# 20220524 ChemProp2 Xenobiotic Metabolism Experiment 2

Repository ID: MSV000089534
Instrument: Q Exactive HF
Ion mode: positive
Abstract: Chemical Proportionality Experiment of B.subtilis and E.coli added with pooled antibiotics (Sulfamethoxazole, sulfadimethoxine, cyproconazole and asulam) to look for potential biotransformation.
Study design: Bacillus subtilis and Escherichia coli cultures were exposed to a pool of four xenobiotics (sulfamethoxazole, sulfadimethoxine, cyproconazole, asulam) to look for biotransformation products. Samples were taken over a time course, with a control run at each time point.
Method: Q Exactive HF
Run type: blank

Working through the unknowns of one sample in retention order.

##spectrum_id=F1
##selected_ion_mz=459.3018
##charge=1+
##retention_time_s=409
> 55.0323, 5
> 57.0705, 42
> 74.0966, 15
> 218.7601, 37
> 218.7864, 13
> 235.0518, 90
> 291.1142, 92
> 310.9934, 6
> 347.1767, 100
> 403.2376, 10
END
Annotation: C28H44O3P+; most likely C28H43O3P as [M+H]+. No structure assigned. Class: Benzene and substituted derivatives.
Ranked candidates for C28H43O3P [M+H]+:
  bis(2,4-ditert-butylphenyl) hydrogen phosphite, CC(C)(C)c1ccc(OP(O)Oc2ccc(C(C)(C)C)cc2C(C)(C)C)c(C(C)(C)C)c1: 0.49
  bis(3,5-ditert-butylphenyl) hydrogen phosphite, CC(C)(C)c1cc(OP(O)Oc2cc(C(C)(C)C)cc(C(C)(C)C)c2)cc(C(C)(C)C)c1: 0.03
  bis(3,4-ditert-butylphenyl) hydrogen phosphite, CC(C)(C)c1ccc(OP(O)Oc2ccc(C(C)(C)C)c(C(C)(C)C)c2)cc1C(C)(C)C: 0.03
  none of these: 0.45
Peak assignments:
  57.0705 = C4H9+
  235.0518 = C12H12O3P+
  291.1142 = C16H20O3P+
  347.1767 = C20H28O3P+

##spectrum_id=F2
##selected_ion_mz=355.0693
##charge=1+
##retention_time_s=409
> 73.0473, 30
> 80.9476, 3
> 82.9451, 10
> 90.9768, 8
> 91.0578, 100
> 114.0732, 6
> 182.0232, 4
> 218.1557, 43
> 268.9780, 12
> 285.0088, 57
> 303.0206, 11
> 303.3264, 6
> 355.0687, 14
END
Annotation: Likely siloxane background ion.

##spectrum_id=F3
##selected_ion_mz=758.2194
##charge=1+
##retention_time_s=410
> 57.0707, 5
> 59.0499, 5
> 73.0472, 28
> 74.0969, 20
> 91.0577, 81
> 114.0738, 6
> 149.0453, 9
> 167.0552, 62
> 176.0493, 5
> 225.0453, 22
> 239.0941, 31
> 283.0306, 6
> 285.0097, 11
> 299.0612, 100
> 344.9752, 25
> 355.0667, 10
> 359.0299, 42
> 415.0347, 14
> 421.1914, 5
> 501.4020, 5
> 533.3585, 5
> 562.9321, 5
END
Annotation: Likely siloxane background ion.

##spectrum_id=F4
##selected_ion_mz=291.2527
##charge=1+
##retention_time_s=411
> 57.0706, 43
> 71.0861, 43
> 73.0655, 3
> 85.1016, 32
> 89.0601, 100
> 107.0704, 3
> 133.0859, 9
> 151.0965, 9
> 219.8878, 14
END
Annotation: Tentatively 2-[2-(2-decoxyethoxy)ethoxy]ethanol, CCCCCCCCCCOCCOCCOCCO or a related isomer (C16H34O4, [M+H]+). Class: Organooxygen compounds.
Ranked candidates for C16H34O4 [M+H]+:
  2-[2-(2-decoxyethoxy)ethoxy]ethanol, CCCCCCCCCCOCCOCCOCCO: 0.53
  2-[2-(2-decan-2-yloxyethoxy)ethoxy]ethanol, CCCCCCCCC(C)OCCOCCOCCO: 0.04
  none of these: 0.43
Peak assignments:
  57.0706 = C4H9+
  71.0861 = C5H11+
  85.1016 = C6H13+
  151.0965 = C6H15O4+

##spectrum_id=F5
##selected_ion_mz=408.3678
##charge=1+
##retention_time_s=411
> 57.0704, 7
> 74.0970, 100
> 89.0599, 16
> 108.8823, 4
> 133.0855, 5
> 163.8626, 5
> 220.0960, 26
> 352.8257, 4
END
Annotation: Best ion formula, uncertain: C22H50NO5+. This spectrum alone may not be enough to confirm it.
Peak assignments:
  57.0704 = C4H9+

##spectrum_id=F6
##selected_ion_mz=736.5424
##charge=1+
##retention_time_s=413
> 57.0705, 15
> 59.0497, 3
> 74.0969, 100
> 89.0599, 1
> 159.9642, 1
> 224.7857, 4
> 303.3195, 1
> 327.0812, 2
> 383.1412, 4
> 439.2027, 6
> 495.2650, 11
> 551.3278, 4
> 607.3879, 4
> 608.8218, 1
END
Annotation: Fragments with one fitting formula: 74.0969 C4H12N+, 57.0705 C4H9+. Candidate ion formulas, none certain: C39H80NO7P2+ (88% of fragment height).

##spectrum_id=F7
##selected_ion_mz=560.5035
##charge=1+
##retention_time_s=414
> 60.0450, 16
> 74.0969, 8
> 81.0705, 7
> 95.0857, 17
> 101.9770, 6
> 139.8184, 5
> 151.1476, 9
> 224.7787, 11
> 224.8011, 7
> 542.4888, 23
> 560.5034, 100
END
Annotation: C36H66NO3+; most likely C36H65NO3 as [M+H]+. No structure assigned.
Ranked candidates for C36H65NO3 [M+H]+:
  CC(CCC(O)C(O)C(O)CN)C1CCC2(C)C1CCC1(C)C2CCC2C3(C)CCC(C)C(C)(C)C3CCC21C: 0.23
  none of these: 0.77
Peak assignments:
  60.0450 = C2H6NO+
  74.0969 = C4H12N+
  81.0705 = C6H9+
  95.0857 = C7H11+
  151.1476 = C11H19+
  560.5034 = precursor

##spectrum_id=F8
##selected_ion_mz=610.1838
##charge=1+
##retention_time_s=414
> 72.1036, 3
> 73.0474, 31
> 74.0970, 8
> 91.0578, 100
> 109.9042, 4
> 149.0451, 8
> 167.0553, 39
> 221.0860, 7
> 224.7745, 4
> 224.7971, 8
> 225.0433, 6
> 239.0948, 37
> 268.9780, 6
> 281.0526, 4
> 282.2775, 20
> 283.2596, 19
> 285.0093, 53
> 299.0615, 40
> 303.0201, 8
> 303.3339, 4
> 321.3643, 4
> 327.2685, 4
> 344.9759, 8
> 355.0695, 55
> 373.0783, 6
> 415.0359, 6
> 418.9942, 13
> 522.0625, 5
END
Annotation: Likely siloxane background ion.

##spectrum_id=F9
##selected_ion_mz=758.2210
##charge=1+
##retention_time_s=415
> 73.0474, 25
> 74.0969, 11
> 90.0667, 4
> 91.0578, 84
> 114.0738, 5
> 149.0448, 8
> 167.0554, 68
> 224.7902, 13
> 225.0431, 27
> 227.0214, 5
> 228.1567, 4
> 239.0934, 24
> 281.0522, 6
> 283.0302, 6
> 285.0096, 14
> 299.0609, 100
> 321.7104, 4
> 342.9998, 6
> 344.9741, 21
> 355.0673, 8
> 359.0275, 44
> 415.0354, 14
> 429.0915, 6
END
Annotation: Likely siloxane background ion.

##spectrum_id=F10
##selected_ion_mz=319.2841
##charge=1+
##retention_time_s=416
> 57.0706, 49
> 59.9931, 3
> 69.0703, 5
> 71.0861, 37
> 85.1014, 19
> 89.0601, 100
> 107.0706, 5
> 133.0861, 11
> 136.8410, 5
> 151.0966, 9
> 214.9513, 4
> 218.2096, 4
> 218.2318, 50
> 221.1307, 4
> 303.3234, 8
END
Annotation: [M+H]+ of C18H38O4; probably Triethylene Glycol Monododecyl Ether, CCCCCCCCCCCCOCCOCCOCCO or a near isomer. Class: Organooxygen compounds.
Ranked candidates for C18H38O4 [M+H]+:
  Triethylene Glycol Monododecyl Ether, CCCCCCCCCCCCOCCOCCOCCO: 0.75
  none of these: 0.25
Peak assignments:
  57.0706 = C4H9+
  69.0703 = C5H9+
  71.0861 = C5H11+
  85.1014 = C6H13+
  107.0706 = C4H11O3+
  151.0966 = C6H15O4+

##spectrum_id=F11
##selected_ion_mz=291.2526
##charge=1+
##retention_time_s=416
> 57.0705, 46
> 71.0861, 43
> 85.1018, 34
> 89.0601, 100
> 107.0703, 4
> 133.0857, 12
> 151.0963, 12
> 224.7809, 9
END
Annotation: Tentatively 2-[2-(2-decoxyethoxy)ethoxy]ethanol, CCCCCCCCCCOCCOCCOCCO or a related isomer (C16H34O4, [M+H]+). Class: Organooxygen compounds.
Ranked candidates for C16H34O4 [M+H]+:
  2-[2-(2-decoxyethoxy)ethoxy]ethanol, CCCCCCCCCCOCCOCCOCCO: 0.54
  2-[2-(2-decan-2-yloxyethoxy)ethoxy]ethanol, CCCCCCCCC(C)OCCOCCOCCO: 0.04
  none of these: 0.42
Peak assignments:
  57.0705 = C4H9+
  71.0861 = C5H11+
  85.1018 = C6H13+
  151.0963 = C6H15O4+

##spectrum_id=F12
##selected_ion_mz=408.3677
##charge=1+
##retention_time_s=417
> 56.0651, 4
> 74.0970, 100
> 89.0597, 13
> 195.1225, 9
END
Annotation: Best ion formula, uncertain: C22H50NO5+. This spectrum alone may not be enough to confirm it.
Peak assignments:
  195.1225 = C8H19O5+

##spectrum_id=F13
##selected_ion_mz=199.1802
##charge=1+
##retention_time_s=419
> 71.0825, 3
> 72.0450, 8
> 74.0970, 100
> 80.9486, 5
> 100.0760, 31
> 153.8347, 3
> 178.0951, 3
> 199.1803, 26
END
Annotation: C11H23N2O+; most likely C11H22N2O as [M+H]+. No structure assigned.
Ranked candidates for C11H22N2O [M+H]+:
  3-cyclohexyl-1,1-diethylurea, CCN(CC)C(=O)NC1CCCCC1: 0.25
  none of these: 0.75
Peak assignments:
  72.0450 = C3H6NO+
  74.0970 = C4H12N+
  100.0760 = C5H10NO+ (loss of C6H13N)
  199.1803 = precursor

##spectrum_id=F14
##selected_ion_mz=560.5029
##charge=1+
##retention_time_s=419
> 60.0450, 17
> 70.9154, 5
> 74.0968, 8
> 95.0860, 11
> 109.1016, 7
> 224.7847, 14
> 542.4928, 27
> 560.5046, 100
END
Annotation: Best ion formula, uncertain: C36H66NO3+.
Ranked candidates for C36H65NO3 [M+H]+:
  CC(CCC(O)C(O)C(O)CN)C1CCC2(C)C1CCC1(C)C2CCC2C3(C)CCC(C)C(C)(C)C3CCC21C: 0.12
  none of these: 0.88
Peak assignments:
  60.0450 = C2H6NO+
  74.0968 = C4H12N+
  95.0860 = C7H11+
  109.1016 = C8H13+
  542.4928 = C36H64NO2+ (loss of H2O)
  560.5046 = precursor

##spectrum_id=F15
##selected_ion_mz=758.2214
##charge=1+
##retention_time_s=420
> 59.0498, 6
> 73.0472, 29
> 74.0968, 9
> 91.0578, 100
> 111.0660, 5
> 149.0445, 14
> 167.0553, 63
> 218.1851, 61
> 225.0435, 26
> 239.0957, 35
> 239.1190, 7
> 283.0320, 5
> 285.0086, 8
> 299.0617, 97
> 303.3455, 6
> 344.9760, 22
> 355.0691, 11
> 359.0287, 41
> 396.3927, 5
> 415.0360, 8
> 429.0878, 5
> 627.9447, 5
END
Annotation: Likely siloxane background ion.

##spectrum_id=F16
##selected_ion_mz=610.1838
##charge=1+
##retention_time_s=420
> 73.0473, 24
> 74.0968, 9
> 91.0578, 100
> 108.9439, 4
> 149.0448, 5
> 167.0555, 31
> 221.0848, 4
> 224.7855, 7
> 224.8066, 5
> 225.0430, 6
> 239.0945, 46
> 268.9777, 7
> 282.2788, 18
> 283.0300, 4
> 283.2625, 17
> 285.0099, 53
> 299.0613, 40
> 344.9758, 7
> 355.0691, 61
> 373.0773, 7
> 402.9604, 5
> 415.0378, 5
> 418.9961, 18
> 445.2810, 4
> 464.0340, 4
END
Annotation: Likely siloxane background ion.

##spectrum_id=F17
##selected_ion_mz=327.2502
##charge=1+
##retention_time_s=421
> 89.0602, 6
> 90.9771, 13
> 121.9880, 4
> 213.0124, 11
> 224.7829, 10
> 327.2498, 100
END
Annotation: Composition C17H36NaO4+; not identified further. Another ion of the same compound would help confirm this.

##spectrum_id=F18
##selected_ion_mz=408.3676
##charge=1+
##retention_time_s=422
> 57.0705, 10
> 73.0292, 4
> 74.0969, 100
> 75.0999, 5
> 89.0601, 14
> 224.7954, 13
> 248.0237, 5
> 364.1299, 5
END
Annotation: Best ion formula, uncertain: C22H50NO5+. This spectrum alone may not be enough to confirm it.
Peak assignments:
  57.0705 = C4H9+
  73.0292 = C3H5O2+

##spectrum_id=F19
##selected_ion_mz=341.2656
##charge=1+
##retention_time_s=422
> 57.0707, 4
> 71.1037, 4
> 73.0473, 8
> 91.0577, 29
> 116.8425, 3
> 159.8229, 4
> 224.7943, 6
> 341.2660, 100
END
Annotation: Composition C18H38NaO4+; not identified further. Another ion of the same compound would help confirm this.
